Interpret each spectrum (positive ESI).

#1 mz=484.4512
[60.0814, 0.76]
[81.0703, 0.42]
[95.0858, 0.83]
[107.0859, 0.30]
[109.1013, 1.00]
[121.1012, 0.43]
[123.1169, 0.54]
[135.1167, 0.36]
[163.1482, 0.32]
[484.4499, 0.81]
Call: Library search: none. Formula: undetermined. By mass alone: 163.1482 C12H19+, 123.1169 C9H15+, 109.1013 C8H13+, 107.0859 C8H11+, 95.0858 C7H11+, 81.0703 C6H9+, 60.0814 C3H10N+. Retention time: 8.8 min.

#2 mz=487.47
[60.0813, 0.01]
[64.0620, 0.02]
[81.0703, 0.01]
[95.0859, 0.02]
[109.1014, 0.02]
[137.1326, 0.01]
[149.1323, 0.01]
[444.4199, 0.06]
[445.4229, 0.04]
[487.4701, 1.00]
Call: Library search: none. Formula: undetermined. By mass alone: 149.1323 C11H17+, 137.1326 C10H17+, 109.1014 C8H13+, 95.0859 C7H11+, 81.0703 C6H9+, 60.0813 C3H10N+. Retention time: 9.7 min.

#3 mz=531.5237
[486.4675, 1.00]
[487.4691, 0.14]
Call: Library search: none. Formula: undetermined. Retention time: 9.7 min.

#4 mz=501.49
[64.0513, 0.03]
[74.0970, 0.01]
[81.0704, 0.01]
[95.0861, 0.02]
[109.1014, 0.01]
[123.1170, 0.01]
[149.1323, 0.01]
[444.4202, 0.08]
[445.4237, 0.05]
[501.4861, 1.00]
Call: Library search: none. Formula: undetermined. By mass alone: 149.1323 C11H17+, 123.1170 C9H15+, 109.1014 C8H13+, 95.0861 C7H11+, 81.0704 C6H9+, 74.0970 C4H12N+. Retention time: 9.9 min.

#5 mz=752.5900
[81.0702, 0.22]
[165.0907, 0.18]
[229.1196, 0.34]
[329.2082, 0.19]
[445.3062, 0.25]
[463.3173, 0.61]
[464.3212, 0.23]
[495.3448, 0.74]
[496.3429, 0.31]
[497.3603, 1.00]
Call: Best ion formula, uncertain: C46H80NaO6+. What was isolated is the M+1 isotope of that ion. Retention time: 10.2 min.

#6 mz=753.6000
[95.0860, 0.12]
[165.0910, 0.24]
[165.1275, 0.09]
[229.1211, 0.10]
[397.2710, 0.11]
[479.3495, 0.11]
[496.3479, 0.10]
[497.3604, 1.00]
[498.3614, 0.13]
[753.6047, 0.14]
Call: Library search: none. Formula: undetermined. By mass alone: 165.1275 C11H17O+, 95.0860 C7H11+. Retention time: 10.2 min.

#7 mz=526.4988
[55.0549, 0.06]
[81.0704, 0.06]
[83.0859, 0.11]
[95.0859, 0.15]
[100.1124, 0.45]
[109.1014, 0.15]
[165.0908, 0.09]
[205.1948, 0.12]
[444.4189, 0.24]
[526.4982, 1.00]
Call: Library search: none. Formula: undetermined. By mass alone: 109.1014 C8H13+, 100.1124 C6H14N+, 95.0859 C7H11+, 83.0859 C6H11+, 81.0704 C6H9+, 55.0549 C4H7+. Retention time: 10.4 min.

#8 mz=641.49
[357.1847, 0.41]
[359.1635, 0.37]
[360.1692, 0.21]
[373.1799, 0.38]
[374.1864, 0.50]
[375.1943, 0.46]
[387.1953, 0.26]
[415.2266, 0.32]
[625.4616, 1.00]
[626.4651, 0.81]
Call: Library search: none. Formula: undetermined. Retention time: 11.0 min.

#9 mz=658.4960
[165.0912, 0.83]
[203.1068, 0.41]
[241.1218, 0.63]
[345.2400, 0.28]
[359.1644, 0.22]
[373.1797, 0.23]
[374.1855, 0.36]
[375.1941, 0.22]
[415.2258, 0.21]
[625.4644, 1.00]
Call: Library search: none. Formula: undetermined. Retention time: 11.0 min.

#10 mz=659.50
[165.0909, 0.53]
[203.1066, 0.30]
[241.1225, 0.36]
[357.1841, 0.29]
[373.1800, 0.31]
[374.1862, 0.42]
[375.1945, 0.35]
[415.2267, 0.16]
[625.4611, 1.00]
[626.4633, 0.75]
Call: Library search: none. Formula: undetermined. Retention time: 11.0 min.

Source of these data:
Species: Euphorbiaceae
Instrument: Q-Exactive Plus
Preparation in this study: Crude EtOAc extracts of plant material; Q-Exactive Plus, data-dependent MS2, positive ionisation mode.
Setting: New Caledonia
Method: Q-Exactive Plus, ddMS2, positive mode
Material: plant crude extract
Extract: ethyl acetate
Data set: New Caledonian Euphorbiaceae part1
MassIVE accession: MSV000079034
